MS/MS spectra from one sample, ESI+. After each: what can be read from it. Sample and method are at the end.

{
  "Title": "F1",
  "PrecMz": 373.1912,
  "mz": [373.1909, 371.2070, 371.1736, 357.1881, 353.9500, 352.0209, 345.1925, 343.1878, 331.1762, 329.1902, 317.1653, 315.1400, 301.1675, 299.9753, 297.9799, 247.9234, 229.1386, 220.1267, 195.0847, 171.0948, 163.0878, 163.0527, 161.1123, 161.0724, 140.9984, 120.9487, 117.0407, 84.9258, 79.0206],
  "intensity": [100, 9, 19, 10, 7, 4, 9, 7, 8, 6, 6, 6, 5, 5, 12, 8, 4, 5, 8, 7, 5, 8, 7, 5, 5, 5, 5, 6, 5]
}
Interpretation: Tentative composition C24H25N2O2+. A better scan would help confirm this. Retention time: 122 s.

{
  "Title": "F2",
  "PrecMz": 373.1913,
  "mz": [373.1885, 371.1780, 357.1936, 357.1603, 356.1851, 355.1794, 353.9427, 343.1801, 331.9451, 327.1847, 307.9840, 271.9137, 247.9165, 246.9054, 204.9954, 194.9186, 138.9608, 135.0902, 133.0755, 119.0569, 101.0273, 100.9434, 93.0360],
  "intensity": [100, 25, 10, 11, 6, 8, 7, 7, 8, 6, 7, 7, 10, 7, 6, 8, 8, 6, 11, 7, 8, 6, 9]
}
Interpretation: Precursor loses H2O to 355.1794, CH2O to 343.1801, CH2O2 to 327.1847. Fragments with one fitting formula: 133.0755 C8H9N2+. Retention time: 121 s.

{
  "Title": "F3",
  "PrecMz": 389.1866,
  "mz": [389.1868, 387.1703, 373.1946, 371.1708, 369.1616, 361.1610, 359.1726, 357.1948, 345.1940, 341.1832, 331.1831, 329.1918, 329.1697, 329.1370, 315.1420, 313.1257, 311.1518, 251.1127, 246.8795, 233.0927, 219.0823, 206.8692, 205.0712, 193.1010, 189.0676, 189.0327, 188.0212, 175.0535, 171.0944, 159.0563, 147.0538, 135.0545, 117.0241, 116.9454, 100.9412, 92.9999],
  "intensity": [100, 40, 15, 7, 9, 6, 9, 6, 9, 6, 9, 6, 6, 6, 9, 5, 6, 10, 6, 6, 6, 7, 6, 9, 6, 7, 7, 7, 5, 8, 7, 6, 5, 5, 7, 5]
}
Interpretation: Tentative composition C24H25N2O3+. A better scan would help confirm this. Retention time: 126 s.

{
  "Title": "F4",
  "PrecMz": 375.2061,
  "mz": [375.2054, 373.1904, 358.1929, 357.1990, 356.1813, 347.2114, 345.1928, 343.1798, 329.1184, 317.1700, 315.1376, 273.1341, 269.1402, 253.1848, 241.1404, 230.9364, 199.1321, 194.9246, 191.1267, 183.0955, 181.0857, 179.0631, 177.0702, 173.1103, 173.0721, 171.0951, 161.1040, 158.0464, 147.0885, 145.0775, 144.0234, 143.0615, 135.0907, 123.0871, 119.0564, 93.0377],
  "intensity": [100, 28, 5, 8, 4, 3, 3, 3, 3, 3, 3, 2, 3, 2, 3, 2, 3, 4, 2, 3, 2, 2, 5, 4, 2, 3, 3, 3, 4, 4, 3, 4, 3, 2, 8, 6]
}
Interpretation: Precursor loses CO to 347.2114, CH4O to 343.1798. Fragments with one fitting formula: 158.0464 C7H4N5+. Formula candidates: C24H27N2O2+ 0.50. Retention time: 127 s.

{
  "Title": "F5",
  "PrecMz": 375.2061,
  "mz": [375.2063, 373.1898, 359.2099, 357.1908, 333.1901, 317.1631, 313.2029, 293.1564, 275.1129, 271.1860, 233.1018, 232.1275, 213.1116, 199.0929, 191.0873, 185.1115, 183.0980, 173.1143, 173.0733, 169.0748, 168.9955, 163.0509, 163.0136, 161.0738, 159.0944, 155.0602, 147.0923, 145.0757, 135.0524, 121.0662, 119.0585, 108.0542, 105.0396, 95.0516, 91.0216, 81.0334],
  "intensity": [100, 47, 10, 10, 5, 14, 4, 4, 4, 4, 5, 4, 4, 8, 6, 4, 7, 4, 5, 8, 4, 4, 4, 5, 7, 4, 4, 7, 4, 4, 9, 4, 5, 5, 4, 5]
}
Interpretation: Fragments with one fitting formula: 145.0757 C9H9N2+, 81.0334 C5H5O+. Retention time: 124 s.

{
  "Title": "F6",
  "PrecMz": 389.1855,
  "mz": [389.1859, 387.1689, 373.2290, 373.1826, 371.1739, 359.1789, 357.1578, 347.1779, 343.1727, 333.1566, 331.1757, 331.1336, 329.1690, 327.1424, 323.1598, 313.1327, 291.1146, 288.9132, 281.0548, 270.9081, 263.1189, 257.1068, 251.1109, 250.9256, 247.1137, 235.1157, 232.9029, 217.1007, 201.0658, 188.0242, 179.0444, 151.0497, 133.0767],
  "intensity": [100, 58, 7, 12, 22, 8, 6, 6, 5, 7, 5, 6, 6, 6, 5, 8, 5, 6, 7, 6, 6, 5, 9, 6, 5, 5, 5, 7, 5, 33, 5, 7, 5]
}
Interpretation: Tentative composition C24H25N2O3+. A better scan would help confirm this. Retention time: 124 s.

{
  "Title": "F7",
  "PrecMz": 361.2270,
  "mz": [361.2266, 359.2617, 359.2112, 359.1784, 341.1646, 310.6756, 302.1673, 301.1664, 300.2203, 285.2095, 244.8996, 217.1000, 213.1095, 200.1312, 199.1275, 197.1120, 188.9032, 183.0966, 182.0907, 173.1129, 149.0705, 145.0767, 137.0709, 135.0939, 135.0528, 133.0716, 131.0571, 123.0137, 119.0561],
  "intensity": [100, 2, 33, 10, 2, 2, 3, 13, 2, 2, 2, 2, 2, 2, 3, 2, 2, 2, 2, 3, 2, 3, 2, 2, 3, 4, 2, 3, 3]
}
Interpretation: Fragments with one fitting formula: 149.0705 C8H9N2O+, 137.0709 C7H9N2O+. Retention time: 125 s.

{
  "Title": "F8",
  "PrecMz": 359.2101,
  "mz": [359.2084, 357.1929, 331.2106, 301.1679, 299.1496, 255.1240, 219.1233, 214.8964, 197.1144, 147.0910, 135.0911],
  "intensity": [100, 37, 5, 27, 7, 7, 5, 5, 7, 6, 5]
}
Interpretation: Tentative composition C22H28N2NaO+. Retention time: 127 s.

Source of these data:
Acquired on: maXis
Sample metadata: method: C18 reverse phase, ESI positive, maXis; extract: dichloromethane-methanol (1:1); material: cembrane diterpene reference compounds; run type: standard
Project: Sarcophyton coral samples from Palau
Tags: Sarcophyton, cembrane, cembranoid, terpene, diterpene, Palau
